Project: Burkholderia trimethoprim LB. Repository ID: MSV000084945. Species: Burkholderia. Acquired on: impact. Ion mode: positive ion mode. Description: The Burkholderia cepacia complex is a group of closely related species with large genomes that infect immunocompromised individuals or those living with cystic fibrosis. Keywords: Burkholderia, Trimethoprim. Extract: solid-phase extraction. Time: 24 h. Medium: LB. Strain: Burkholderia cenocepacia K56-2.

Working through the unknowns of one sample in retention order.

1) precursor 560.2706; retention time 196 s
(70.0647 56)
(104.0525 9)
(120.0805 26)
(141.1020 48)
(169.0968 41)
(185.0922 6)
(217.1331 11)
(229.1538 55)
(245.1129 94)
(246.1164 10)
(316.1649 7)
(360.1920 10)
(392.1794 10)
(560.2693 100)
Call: [M+H]+ of C27H37N5O8; probably CC(N)C(=O)N1CCCC1C(=O)NC(Cc1ccccc1)C(=O)N1CCCC1C(=O)NC(CCC(=O)O)C(=O)O or a near isomer. Estimated probability 0.74.
Assigned peaks: 70.0647 = C4H8N+; 141.1020 = C7H13N2O+; 169.0968 = C8H13N2O2+; 185.0922 = C8H13N2O3+; 217.1331 = C13H17N2O+; 229.1538 = C11H21N2O3+; 245.1129 = C10H17N2O5+; 316.1649 = C17H22N3O3+; 360.1920 = C19H26N3O4+; 560.2693 = C27H38N5O8+ (precursor)
Structure candidates for C27H37N5O8 [M+H]+, most likely first: CC(N)C(=O)N1CCCC1C(=O)NC(Cc1ccccc1)C(=O)N1CCCC1C(=O)NC(CCC(=O)O)C(=O)O, p=74%; not listed, p=26%

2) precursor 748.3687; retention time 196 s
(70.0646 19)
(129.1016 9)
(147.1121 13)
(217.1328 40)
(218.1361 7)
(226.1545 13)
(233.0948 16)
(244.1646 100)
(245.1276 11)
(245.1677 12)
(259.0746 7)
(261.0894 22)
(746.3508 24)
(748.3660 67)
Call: [M+H]+ of C35H53N7O9S; probably CSCCC(NC(=O)C(N)CCC(=O)O)C(=O)N1CCCC1C(=O)NC(Cc1ccccc1)C(=O)N1CCCC1C(=O)NC(CCCCN)C(=O)O or a near isomer. Class: Polypeptides. Estimated probability 0.76.
Assigned peaks: 70.0646 = C4H8N+; 129.1016 = C6H13N2O+; 147.1121 = C6H15N2O2+; 217.1328 = C13H17N2O+; 226.1545 = C11H20N3O2+; 244.1646 = C11H22N3O3+; 245.1276 = C14H17N2O2+; 748.3660 = C35H54N7O9S+ (precursor)
Structure candidates for C35H53N7O9S [M+H]+, most likely first: CSCCC(NC(=O)C(N)CCC(=O)O)C(=O)N1CCCC1C(=O)NC(Cc1ccccc1)C(=O)N1CCCC1C(=O)NC(CCCCN)C(=O)O, p=76%; not listed, p=24%

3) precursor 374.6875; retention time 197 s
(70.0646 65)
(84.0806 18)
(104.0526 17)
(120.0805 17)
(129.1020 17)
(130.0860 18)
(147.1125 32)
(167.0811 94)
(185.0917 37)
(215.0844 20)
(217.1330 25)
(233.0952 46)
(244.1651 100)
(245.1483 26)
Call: Fragments with one fitting formula: 147.1125 C6H15N2O2+, 84.0806 C5H10N+, 70.0646 C4H8N+. Often a marker: 84.0806 (lysine or pipecolate immonium), 70.0646 (proline immonium); isomers are possible.

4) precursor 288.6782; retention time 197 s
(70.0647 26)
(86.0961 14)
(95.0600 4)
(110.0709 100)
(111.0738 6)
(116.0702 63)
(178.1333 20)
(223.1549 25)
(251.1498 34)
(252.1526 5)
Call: Fragments with one fitting formula: 86.0961 C5H12N+, 70.0647 C4H8N+. Often a marker: 70.0647 (proline immonium); isomers are possible.

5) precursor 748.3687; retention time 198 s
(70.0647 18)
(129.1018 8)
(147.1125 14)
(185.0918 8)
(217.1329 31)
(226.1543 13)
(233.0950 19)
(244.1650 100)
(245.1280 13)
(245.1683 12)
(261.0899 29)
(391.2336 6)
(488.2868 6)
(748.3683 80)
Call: [M+H]+ of C35H53N7O9S; probably CSCCC(NC(=O)C(N)CCC(=O)O)C(=O)N1CCCC1C(=O)NC(Cc1ccccc1)C(=O)N1CCCC1C(=O)NC(CCCCN)C(=O)O or a near isomer. Class: Polypeptides. Estimated probability 0.77.
Assigned peaks: 70.0647 = C4H8N+; 129.1018 = C6H13N2O+; 147.1125 = C6H15N2O2+; 185.0918 = C8H13N2O3+; 217.1329 = C13H17N2O+; 226.1543 = C11H20N3O2+; 244.1650 = C11H22N3O3+; 245.1280 = C14H17N2O2+; 748.3683 = C35H54N7O9S+ (precursor)
Structure candidates for C35H53N7O9S [M+H]+, most likely first: CSCCC(NC(=O)C(N)CCC(=O)O)C(=O)N1CCCC1C(=O)NC(Cc1ccccc1)C(=O)N1CCCC1C(=O)NC(CCCCN)C(=O)O, p=77%; not listed, p=23%

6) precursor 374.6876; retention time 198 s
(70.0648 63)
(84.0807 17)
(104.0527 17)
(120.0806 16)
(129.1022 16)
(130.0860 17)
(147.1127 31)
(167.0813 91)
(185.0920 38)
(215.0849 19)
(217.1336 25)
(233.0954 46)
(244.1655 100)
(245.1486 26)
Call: Fragments with one fitting formula: 84.0807 C5H10N+, 70.0648 C4H8N+. Often a marker: 84.0807 (lysine or pipecolate immonium), 70.0648 (proline immonium); isomers are possible.

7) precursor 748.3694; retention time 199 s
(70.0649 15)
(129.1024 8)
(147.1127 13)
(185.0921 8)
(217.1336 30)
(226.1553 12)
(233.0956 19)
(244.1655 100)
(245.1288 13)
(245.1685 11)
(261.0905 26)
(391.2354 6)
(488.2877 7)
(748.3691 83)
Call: [M+H]+ of C35H53N7O9S; probably CSCCC(NC(=O)C(N)CCC(=O)O)C(=O)N1CCCC1C(=O)NC(Cc1ccccc1)C(=O)N1CCCC1C(=O)NC(CCCCN)C(=O)O or a near isomer. Class: Polypeptides. Estimated probability 0.77.
Assigned peaks: 70.0649 = C4H8N+; 129.1024 = C6H13N2O+; 147.1127 = C6H15N2O2+; 185.0921 = C8H13N2O3+; 217.1336 = C13H17N2O+; 226.1553 = C11H20N3O2+; 244.1655 = C11H22N3O3+; 245.1288 = C14H17N2O2+; 748.3691 = C35H54N7O9S+ (precursor)
Structure candidates for C35H53N7O9S [M+H]+, most likely first: CSCCC(NC(=O)C(N)CCC(=O)O)C(=O)N1CCCC1C(=O)NC(Cc1ccccc1)C(=O)N1CCCC1C(=O)NC(CCCCN)C(=O)O, p=77%; not listed, p=23%

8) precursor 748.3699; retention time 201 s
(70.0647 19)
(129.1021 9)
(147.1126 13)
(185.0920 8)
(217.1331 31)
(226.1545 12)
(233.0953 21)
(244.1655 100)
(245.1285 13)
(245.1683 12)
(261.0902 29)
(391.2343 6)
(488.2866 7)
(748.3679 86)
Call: [M+H]+ of C35H53N7O9S; probably CSCCC(NC(=O)C(N)CCC(=O)O)C(=O)N1CCCC1C(=O)NC(Cc1ccccc1)C(=O)N1CCCC1C(=O)NC(CCCCN)C(=O)O or a near isomer. Class: Polypeptides. Estimated probability 0.77.
Assigned peaks: 70.0647 = C4H8N+; 129.1021 = C6H13N2O+; 147.1126 = C6H15N2O2+; 185.0920 = C8H13N2O3+; 217.1331 = C13H17N2O+; 226.1545 = C11H20N3O2+; 244.1655 = C11H22N3O3+; 245.1285 = C14H17N2O2+; 748.3679 = C35H54N7O9S+ (precursor)
Structure candidates for C35H53N7O9S [M+H]+, most likely first: CSCCC(NC(=O)C(N)CCC(=O)O)C(=O)N1CCCC1C(=O)NC(Cc1ccccc1)C(=O)N1CCCC1C(=O)NC(CCCCN)C(=O)O, p=77%; not listed, p=23%

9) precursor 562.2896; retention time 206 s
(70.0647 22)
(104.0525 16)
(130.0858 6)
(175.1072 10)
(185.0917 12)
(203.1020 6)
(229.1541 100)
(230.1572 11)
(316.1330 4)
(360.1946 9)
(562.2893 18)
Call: Ion C24H44N5O8S+, likely [M+H]+ of C24H43N5O8S; structure open. Estimated probability 0.90.
Assigned peaks: 70.0647 = C4H8N+; 104.0525 = C4H10NS+; 130.0858 = C6H12NO2+; 175.1072 = C7H15N2O3+; 185.0917 = C8H13N2O3+; 203.1020 = C8H15N2O4+; 229.1541 = C11H21N2O3+; 316.1330 = C13H22N3O4S+; 360.1946 = C16H30N3O4S+; 562.2893 = C24H44N5O8S+ (precursor)

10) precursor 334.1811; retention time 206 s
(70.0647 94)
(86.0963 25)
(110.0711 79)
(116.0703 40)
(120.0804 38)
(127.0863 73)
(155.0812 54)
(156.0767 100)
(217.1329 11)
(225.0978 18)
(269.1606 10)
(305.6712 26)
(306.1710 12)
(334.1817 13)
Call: Fragments with one fitting formula: 116.0703 C5H10NO2+, 86.0963 C5H12N+, 70.0647 C4H8N+. Often a marker: 86.0963 (leucine or isoleucine immonium), 70.0647 (proline immonium); isomers are possible.

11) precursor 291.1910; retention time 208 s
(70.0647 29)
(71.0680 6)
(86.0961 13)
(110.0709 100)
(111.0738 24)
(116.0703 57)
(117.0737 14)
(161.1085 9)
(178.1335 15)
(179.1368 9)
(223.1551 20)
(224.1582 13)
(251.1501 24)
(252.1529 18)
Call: Ion formula probably C13H27N2O5+. Much of the strong signal is not assigned to this ion.

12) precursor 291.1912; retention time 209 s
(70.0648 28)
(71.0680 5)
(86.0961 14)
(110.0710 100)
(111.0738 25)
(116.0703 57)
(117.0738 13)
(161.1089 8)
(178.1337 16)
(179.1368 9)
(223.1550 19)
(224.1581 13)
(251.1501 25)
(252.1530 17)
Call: Ion formula probably C13H27N2O5+. Much of the strong signal is not assigned to this ion.

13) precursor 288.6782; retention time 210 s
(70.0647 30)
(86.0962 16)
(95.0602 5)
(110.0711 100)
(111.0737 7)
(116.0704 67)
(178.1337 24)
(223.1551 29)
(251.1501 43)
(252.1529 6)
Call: Fragments with one fitting formula: 86.0962 C5H12N+, 70.0647 C4H8N+. Often a marker: 86.0962 (leucine or isoleucine immonium), 70.0647 (proline immonium); isomers are possible.

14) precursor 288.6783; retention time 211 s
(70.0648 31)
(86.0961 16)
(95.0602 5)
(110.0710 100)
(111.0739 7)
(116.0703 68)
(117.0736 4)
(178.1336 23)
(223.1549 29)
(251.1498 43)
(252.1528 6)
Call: Fragments with one fitting formula: 86.0961 C5H12N+, 70.0648 C4H8N+. Often a marker: 86.0961 (leucine or isoleucine immonium), 70.0648 (proline immonium); isomers are possible.

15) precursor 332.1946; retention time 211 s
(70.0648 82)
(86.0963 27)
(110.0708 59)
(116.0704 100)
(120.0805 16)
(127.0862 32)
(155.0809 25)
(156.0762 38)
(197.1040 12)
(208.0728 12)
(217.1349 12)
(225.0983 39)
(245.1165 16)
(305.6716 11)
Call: Ion formula probably C16H27N3NaO3+. This ion alone may not settle the call. Estimated probability 0.53.
Assigned peaks: 70.0648 = C4H8N+; 86.0963 = C5H12N+; 110.0708 = C5H8N3+; 116.0704 = C5H10NO2+; 127.0862 = C6H11N2O+; 155.0809 = C7H11N2O2+ loss of C9H16NNaO; 156.0762 = C6H10N3O2+ loss of C10H17NaO; 197.1040 = C11H14N2Na+ loss of C5H13NO3; 217.1349 = C13H17N2O+ loss of C3H10NNaO2

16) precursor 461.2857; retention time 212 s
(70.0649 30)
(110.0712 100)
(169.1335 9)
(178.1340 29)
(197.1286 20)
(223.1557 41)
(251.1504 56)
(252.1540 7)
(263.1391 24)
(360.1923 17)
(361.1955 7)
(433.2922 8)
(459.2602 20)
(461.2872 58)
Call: Ion formula probably C23H37N6O4+. Estimated probability 0.57.
Assigned peaks: 70.0649 = C4H8N+; 110.0712 = C5H8N3+; 169.1335 = C9H17N2O+; 178.1340 = C10H16N3+; 197.1286 = C10H17N2O2+; 223.1557 = C11H19N4O+; 251.1504 = C12H19N4O2+; 263.1391 = C14H19N2O3+ loss of C9H18N4O; 360.1923 = C19H26N3O4+ loss of C4H11N3; 433.2922 = C22H37N6O3+ loss of CO; 461.2872 = C23H37N6O4+ (precursor)

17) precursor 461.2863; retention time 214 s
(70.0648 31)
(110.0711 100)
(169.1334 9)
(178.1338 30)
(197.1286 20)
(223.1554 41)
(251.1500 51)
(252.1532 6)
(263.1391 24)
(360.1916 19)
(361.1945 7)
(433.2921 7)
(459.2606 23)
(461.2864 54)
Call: Ion formula probably C23H37N6O4+. Estimated probability 0.57.
Assigned peaks: 70.0648 = C4H8N+; 110.0711 = C5H8N3+; 169.1334 = C9H17N2O+; 178.1338 = C10H16N3+; 197.1286 = C10H17N2O2+; 223.1554 = C11H19N4O+; 251.1500 = C12H19N4O2+; 263.1391 = C14H19N2O3+ loss of C9H18N4O; 360.1916 = C19H26N3O4+ loss of C4H11N3; 433.2921 = C22H37N6O3+ loss of CO; 461.2864 = C23H37N6O4+ (precursor)

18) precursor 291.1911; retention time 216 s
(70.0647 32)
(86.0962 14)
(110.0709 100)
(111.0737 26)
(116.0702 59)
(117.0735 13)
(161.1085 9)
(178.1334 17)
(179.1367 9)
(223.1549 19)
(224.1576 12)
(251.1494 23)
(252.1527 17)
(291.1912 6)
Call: Ion formula probably C13H27N2O5+. Much of the strong signal is not assigned to this ion.

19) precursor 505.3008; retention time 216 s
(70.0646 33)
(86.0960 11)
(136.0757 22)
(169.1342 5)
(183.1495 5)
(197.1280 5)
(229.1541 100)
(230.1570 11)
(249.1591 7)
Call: Tentatively CCC(C)C(NC(=O)C1CCCN1C(=O)C(NC(=O)C(N)Cc1ccc(O)cc1)C(C)CC)C(=O)O or a related isomer (C26H40N4O6, [M+H]+). Estimated probability 0.53.
Assigned peaks: 70.0646 = C4H8N+; 86.0960 = C5H12N+; 136.0757 = C8H10NO+; 169.1342 = C9H17N2O+; 197.1280 = C10H17N2O2+; 229.1541 = C11H21N2O3+; 249.1591 = C14H21N2O2+

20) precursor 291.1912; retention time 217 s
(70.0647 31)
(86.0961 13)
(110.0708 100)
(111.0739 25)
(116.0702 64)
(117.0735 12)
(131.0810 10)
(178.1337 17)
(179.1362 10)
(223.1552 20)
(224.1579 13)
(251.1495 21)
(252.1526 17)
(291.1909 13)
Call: Ion formula probably C13H27N2O5+. Much of the strong signal is not assigned to this ion.

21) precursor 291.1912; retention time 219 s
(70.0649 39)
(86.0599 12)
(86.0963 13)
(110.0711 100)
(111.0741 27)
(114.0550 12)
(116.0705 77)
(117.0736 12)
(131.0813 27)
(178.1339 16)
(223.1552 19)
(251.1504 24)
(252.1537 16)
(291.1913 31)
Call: Ion formula probably C13H27N2O5+. Estimated probability 0.56.
Assigned peaks: 70.0649 = C4H8N+; 86.0599 = C4H8NO+; 86.0963 = C5H12N+; 114.0550 = C5H8NO2+ loss of C8H19NO3; 116.0705 = C5H10NO2+ loss of C8H17NO3; 131.0813 = C5H11N2O2+ loss of C8H16O3; 178.1339 = C12H18O+•; 223.1552 = C10H23O5+ loss of C3H4N2; 291.1913 = C13H27N2O5+ (precursor)

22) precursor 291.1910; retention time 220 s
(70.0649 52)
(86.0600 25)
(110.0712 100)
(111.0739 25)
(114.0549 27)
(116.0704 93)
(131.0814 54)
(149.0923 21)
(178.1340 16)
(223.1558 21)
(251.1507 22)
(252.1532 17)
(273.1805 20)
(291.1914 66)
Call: Ion formula probably C13H27N2O5+. Estimated probability 0.56.
Assigned peaks: 70.0649 = C4H8N+; 86.0600 = C4H8NO+; 114.0549 = C5H8NO2+ loss of C8H19NO3; 116.0704 = C5H10NO2+ loss of C8H17NO3; 131.0814 = C5H11N2O2+ loss of C8H16O3; 149.0923 = C5H13N2O3+ loss of C8H14O2; 178.1340 = C12H18O+•; 273.1805 = C13H25N2O4+ loss of H2O; 291.1914 = C13H27N2O5+ (precursor)

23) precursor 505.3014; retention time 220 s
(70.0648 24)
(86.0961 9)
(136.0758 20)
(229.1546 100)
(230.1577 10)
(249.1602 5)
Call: Tentatively CCC(C)C(NC(=O)C1CCCN1C(=O)C(NC(=O)C(N)Cc1ccc(O)cc1)C(C)CC)C(=O)O or a related isomer (C26H40N4O6, [M+H]+). Estimated probability 0.53.
Assigned peaks: 70.0648 = C4H8N+; 86.0961 = C5H12N+; 136.0758 = C8H10NO+; 229.1546 = C11H21N2O3+; 249.1602 = C14H21N2O2+

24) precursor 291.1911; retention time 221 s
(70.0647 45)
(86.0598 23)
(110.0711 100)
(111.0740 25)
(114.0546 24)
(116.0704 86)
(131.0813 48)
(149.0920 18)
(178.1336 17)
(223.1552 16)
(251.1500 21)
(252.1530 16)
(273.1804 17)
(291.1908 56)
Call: Ion formula probably C13H27N2O5+. Estimated probability 0.56.
Assigned peaks: 70.0647 = C4H8N+; 86.0598 = C4H8NO+; 114.0546 = C5H8NO2+ loss of C8H19NO3; 116.0704 = C5H10NO2+ loss of C8H17NO3; 131.0813 = C5H11N2O2+ loss of C8H16O3; 149.0920 = C5H13N2O3+ loss of C8H14O2; 223.1552 = C10H23O5+ loss of C3H4N2; 273.1804 = C13H25N2O4+ loss of H2O; 291.1908 = C13H27N2O5+ (precursor)

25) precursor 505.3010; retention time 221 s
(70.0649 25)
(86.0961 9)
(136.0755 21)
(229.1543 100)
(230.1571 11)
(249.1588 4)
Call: Tentatively CCC(C)C(NC(=O)C1CCCN1C(=O)C(NC(=O)C(N)Cc1ccc(O)cc1)C(C)CC)C(=O)O or a related isomer (C26H40N4O6, [M+H]+). Estimated probability 0.53.
Assigned peaks: 70.0649 = C4H8N+; 86.0961 = C5H12N+; 136.0755 = C8H10NO+; 229.1543 = C11H21N2O3+; 249.1588 = C14H21N2O2+

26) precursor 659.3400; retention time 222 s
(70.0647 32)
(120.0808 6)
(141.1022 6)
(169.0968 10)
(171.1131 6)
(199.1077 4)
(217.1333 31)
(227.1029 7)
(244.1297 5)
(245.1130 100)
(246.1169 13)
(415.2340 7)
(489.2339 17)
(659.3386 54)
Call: Tentatively CC(NC(=O)C(N)C(C)C)C(=O)N1CCCC1C(=O)NC(Cc1ccccc1)C(=O)N1CCCC1C(=O)NC(CCC(=O)O)C(=O)O or a related isomer (C32H46N6O9, [M+H]+). Class: Carboxylic acids and derivatives. Estimated probability 0.52.
Assigned peaks: 70.0647 = C4H8N+; 141.1022 = C7H13N2O+; 169.0968 = C8H13N2O2+; 171.1131 = C8H15N2O2+; 199.1077 = C9H15N2O3+; 217.1333 = C13H17N2O+; 244.1297 = C10H18N3O4+; 489.2339 = C24H33N4O7+ loss of C8H14N2O2; 659.3386 = C32H47N6O9+ (precursor)
Structure candidates for C32H46N6O9 [M+H]+, most likely first: CC(NC(=O)C(N)C(C)C)C(=O)N1CCCC1C(=O)NC(Cc1ccccc1)C(=O)N1CCCC1C(=O)NC(CCC(=O)O)C(=O)O, p=39%; not listed, p=61%

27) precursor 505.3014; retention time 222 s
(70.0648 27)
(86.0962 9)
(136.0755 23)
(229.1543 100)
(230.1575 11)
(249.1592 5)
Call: Tentatively CCC(C)C(NC(=O)C1CCCN1C(=O)C(NC(=O)C(N)Cc1ccc(O)cc1)C(C)CC)C(=O)O or a related isomer (C26H40N4O6, [M+H]+). Estimated probability 0.53.
Assigned peaks: 70.0648 = C4H8N+; 86.0962 = C5H12N+; 136.0755 = C8H10NO+; 229.1543 = C11H21N2O3+; 249.1592 = C14H21N2O2+

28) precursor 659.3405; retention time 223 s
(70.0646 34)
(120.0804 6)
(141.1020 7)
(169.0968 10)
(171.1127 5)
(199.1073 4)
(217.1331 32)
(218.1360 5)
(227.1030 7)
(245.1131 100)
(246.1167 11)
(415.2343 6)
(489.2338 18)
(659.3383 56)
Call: Tentatively CC(NC(=O)C(N)C(C)C)C(=O)N1CCCC1C(=O)NC(Cc1ccccc1)C(=O)N1CCCC1C(=O)NC(CCC(=O)O)C(=O)O or a related isomer (C32H46N6O9, [M+H]+). Class: Carboxylic acids and derivatives. Estimated probability 0.52.
Assigned peaks: 70.0646 = C4H8N+; 141.1020 = C7H13N2O+; 169.0968 = C8H13N2O2+; 171.1127 = C8H15N2O2+; 199.1073 = C9H15N2O3+; 217.1331 = C13H17N2O+; 489.2338 = C24H33N4O7+ loss of C8H14N2O2; 659.3383 = C32H47N6O9+ (precursor)
Structure candidates for C32H46N6O9 [M+H]+, most likely first: CC(NC(=O)C(N)C(C)C)C(=O)N1CCCC1C(=O)NC(Cc1ccccc1)C(=O)N1CCCC1C(=O)NC(CCC(=O)O)C(=O)O, p=39%; not listed, p=61%

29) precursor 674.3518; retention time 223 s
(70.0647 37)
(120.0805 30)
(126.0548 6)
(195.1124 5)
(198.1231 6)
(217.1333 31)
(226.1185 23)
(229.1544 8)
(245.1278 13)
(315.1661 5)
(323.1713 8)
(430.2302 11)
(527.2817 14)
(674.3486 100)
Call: [M+H]+ of C32H47N7O9; probably CC(C)C(NC(=O)C(CO)NC(=O)C(CCC(N)=O)NC(=O)C1CCCN1C(=O)C1CCCN1C(=O)C(N)Cc1ccccc1)C(=O)O or a near isomer. Class: Polypeptides. Estimated probability 0.77.
Assigned peaks: 70.0647 = C4H8N+; 126.0548 = C6H8NO2+; 195.1124 = C10H15N2O2+; 198.1231 = C9H16N3O2+; 217.1333 = C13H17N2O+; 226.1185 = C10H16N3O3+; 229.1544 = C11H21N2O3+; 245.1278 = C14H17N2O2+; 527.2817 = C23H39N6O8+ loss of C9H9NO; 674.3486 = C32H48N7O9+ (precursor)
Structure candidates for C32H47N7O9 [M+H]+, most likely first: CC(C)C(NC(=O)C(CO)NC(=O)C(CCC(N)=O)NC(=O)C1CCCN1C(=O)C1CCCN1C(=O)C(N)Cc1ccccc1)C(=O)O, p=77%; not listed, p=23%
